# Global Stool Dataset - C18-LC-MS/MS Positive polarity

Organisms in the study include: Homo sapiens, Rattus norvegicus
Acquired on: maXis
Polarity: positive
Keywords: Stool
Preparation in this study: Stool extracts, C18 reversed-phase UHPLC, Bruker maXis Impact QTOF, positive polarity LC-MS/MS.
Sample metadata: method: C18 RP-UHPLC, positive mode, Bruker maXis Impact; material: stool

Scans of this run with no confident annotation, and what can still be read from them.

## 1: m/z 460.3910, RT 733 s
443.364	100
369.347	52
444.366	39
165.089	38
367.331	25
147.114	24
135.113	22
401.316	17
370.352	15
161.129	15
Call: Neutral losses: NH3 to 443.364, C3H9N to 401.316. Ranked ion formulas (unconfirmed): C28H50N3O2+ (96% of fragment height). Assuming C28H50N3O2+: fragments: 443.364 C28H47N2O2+, 401.316 C25H41N2O2+, 369.347 C22H45N2O2+, 367.331 C22H43N2O2+, 147.114 C6H15N2O2+, 135.113 C5H15N2O2+.

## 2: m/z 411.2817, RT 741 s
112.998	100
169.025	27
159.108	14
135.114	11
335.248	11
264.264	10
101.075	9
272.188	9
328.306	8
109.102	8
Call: Small ions: 109.102 C8H13+.

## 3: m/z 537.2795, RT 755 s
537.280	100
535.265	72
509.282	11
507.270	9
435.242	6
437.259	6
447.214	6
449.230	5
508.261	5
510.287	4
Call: Neutral losses: CO to 509.282, CH2O to 507.270.

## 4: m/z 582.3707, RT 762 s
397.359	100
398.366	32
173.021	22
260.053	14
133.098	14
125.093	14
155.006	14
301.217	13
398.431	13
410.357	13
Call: No confident match or formula.

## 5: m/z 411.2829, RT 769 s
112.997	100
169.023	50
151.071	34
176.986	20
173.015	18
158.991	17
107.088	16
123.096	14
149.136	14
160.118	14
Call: Small ions: 169.023 C6H5N2O4+.

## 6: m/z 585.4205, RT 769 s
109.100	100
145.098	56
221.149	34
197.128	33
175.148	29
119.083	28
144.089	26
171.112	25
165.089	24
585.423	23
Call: No confident match or formula.

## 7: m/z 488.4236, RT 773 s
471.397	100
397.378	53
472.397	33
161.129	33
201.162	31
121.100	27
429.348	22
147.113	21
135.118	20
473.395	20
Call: Neutral losses: NH3 to 471.397, C3H9N to 429.348.

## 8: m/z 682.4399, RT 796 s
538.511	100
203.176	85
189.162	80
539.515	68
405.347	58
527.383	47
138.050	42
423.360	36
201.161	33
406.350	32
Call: Not annotated.
